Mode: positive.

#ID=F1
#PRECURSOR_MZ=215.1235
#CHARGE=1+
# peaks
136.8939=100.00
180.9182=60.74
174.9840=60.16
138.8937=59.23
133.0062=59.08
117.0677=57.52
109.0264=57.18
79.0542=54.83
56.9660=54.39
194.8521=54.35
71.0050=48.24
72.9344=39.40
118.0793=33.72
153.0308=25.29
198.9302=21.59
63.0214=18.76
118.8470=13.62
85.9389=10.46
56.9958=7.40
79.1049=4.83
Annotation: Formula: undetermined. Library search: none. Retention time: 675 s.

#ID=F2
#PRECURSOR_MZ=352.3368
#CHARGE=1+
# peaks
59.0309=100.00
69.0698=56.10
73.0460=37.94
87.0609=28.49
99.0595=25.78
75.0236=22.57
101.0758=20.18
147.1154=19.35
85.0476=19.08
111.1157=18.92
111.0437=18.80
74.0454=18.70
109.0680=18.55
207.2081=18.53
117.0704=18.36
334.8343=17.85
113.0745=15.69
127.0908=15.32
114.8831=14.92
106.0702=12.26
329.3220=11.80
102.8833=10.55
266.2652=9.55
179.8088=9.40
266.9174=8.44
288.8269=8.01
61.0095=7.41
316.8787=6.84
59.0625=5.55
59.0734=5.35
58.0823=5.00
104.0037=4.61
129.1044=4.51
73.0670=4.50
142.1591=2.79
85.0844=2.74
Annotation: Fragments with one fitting formula: 147.1154 C11H15+, 111.1157 C8H15+, 111.0437 C6H7O2+, 69.0698 C5H9+. Formula: undetermined. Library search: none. Retention time: 678 s.

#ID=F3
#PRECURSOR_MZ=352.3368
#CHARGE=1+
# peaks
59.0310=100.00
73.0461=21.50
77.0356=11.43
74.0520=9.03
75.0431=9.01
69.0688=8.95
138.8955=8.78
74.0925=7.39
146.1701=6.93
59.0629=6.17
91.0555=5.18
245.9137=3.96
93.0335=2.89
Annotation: Fragments with one fitting formula: 75.0431 C3H7O2+, 69.0688 C5H9+. Formula: undetermined. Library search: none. Retention time: 678 s.

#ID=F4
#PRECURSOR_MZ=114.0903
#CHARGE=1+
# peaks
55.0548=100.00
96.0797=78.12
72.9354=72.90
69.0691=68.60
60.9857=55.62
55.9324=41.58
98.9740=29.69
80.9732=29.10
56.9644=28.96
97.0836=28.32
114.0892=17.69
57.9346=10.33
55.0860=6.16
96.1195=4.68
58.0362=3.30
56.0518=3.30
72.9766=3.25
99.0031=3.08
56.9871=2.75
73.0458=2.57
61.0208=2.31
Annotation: C6H12NO+; most likely C6H11NO as [M+H]+. No structure assigned. Some main peaks are unassigned, so the spectrum may be mixed. Retention time: 679 s.

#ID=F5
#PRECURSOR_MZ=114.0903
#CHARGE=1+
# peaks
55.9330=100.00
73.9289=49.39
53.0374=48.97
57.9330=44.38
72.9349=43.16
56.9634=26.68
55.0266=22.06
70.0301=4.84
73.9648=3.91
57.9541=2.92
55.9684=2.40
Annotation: Composition C6H12NO+; not identified further. This scan alone may not settle the call. Some main peaks are unassigned, so the spectrum may be mixed. Retention time: 680 s.

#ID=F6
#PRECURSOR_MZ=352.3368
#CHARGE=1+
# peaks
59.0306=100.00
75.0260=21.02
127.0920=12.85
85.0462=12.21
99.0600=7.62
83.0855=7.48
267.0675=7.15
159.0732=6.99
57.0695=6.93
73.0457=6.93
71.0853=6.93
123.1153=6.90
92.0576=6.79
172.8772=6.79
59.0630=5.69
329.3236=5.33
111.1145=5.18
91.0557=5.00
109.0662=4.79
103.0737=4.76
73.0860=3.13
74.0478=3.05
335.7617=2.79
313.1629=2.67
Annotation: Fragments with one fitting formula: 123.1153 C9H15+, 83.0855 C6H11+, 71.0853 C5H11+, 57.0695 C4H9+. Formula: undetermined. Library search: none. Retention time: 684 s.

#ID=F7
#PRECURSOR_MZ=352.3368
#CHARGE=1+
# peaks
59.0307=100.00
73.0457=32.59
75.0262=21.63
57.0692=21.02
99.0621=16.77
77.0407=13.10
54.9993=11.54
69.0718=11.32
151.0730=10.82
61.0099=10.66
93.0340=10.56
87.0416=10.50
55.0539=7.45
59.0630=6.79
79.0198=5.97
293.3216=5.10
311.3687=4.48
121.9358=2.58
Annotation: Fragments with one fitting formula: 57.0692 C4H9+, 55.0539 C4H7+. Formula: undetermined. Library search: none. Retention time: 685 s.

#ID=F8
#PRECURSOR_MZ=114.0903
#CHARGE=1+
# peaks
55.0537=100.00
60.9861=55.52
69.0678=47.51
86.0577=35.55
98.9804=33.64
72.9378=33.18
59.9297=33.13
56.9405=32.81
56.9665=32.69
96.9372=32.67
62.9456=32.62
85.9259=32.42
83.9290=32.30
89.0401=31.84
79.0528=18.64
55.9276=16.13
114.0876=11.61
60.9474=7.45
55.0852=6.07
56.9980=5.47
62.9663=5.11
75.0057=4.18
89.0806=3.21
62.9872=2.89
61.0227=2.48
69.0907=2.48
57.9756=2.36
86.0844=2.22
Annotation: Composition C6H12NO+; not identified further. Some main peaks are unassigned, so the spectrum may be mixed. Retention time: 685 s.

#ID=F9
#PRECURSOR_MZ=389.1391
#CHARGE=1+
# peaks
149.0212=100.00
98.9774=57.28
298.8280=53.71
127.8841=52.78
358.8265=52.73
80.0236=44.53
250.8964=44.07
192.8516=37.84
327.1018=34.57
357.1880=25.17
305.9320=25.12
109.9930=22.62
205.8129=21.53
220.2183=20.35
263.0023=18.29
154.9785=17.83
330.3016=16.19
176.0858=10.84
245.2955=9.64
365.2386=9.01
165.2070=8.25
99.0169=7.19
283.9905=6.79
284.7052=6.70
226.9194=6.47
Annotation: Tentative composition C15H26NaO10+. This scan alone may not settle the call. Some main peaks are unassigned, so the spectrum may be mixed. Retention time: 689 s.

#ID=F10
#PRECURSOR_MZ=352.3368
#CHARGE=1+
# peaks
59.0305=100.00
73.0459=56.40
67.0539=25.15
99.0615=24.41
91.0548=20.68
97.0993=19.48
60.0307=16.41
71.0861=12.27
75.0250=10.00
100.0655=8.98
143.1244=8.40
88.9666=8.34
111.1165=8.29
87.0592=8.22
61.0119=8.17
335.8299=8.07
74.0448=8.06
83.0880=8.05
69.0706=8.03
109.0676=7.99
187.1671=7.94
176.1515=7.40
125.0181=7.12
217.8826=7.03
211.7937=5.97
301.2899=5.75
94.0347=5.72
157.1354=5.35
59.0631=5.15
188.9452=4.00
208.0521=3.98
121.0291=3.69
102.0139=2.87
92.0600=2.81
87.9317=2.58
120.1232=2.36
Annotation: Fragments with one fitting formula: 111.1165 C8H15+, 97.0993 C7H13+, 67.0539 C5H7+. Formula: undetermined. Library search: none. Retention time: 692 s.

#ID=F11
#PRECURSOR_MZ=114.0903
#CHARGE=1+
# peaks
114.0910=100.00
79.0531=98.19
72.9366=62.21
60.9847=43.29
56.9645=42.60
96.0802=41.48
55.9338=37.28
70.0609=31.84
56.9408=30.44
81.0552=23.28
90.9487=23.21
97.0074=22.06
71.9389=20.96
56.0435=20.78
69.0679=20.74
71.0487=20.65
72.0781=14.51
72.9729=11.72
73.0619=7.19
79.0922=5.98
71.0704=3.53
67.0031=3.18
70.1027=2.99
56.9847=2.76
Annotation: C6H12NO+; most likely C6H11NO as [M+H]+. No structure assigned. Some main peaks are unassigned, so the spectrum may be mixed. Retention time: 693 s.

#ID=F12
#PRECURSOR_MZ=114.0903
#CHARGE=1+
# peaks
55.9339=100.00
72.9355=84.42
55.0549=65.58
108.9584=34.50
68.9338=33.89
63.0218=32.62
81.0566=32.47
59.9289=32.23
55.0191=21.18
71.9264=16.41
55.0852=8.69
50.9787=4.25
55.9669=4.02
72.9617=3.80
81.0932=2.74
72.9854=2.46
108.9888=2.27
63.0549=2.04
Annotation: Tentative composition C6H12NO+. This scan alone may not settle the call. Some main peaks are unassigned, so the spectrum may be mixed. Retention time: 694 s.

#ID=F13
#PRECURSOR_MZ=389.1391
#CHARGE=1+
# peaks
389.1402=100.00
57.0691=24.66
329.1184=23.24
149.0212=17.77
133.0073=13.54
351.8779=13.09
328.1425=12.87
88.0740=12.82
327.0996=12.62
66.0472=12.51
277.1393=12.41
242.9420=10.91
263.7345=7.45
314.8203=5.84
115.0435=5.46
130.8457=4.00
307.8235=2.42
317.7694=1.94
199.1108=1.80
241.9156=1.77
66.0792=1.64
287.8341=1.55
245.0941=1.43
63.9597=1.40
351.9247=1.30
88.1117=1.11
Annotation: Tentative composition C15H26NaO10+. This scan alone may not settle the call. Retention time: 695 s.

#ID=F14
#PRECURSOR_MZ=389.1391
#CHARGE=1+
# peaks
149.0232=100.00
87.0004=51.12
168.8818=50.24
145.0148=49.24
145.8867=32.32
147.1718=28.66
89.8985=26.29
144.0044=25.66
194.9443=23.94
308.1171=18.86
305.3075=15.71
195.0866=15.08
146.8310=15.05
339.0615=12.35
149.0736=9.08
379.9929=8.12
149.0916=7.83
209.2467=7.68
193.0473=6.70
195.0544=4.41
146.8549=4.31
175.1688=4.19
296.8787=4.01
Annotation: Tentative composition C15H26NaO10+. This scan alone may not settle the call. Some main peaks are unassigned, so the spectrum may be mixed. Retention time: 696 s.

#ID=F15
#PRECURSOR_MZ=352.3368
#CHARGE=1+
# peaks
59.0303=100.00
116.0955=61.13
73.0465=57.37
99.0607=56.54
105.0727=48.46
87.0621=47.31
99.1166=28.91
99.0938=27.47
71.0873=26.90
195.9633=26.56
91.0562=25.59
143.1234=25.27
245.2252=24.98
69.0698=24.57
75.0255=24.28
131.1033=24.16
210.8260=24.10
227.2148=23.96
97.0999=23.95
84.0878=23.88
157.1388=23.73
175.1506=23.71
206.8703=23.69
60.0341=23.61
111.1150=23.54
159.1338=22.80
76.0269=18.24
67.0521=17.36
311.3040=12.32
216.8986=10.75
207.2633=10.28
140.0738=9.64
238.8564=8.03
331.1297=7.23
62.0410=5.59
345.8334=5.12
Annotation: Fragments with one fitting formula: 111.1150 C8H15+, 99.1166 C7H15+, 97.0999 C7H13+, 69.0698 C5H9+. Formula: undetermined. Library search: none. Retention time: 698 s.

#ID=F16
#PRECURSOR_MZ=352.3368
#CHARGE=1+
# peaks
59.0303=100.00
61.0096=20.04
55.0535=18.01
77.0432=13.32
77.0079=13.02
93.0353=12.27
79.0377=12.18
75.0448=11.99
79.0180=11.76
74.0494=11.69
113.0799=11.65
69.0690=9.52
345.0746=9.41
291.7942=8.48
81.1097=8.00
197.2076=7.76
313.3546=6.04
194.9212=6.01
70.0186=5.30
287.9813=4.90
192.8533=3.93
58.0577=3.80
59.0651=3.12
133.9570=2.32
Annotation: Fragments with one fitting formula: 79.0377 C2H7O3+, 79.0180 C5H3O+, 69.0690 C5H9+, 55.0535 C4H7+. Formula: undetermined. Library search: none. Retention time: 699 s.

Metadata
Sample origin: Brachypodium distachyon and Pseudomonas fluorescens
Acquired on: 6520 Quadrupole Time-of-Flight LC/MS
Material: plant growth solution
Strain: Bd21 and SBW25
Study: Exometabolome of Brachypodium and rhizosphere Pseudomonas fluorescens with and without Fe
